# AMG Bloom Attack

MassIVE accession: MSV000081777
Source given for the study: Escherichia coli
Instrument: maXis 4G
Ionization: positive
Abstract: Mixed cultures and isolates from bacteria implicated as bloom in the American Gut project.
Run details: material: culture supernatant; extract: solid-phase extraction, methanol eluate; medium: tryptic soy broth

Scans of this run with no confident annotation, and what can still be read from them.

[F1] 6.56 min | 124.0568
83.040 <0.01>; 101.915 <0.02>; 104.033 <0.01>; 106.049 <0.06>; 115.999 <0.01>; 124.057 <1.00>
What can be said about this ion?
No formula scored well. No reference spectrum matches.

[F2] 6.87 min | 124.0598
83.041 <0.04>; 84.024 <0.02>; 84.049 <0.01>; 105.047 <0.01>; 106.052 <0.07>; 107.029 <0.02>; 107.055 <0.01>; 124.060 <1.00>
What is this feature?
Ion formula probably C3H10NO4+. This scan alone may not settle the call.

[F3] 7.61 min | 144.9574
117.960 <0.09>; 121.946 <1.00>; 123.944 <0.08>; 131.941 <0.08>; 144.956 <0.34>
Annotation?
Likely inorganic or metal-containing ion. Confidence 0.80.
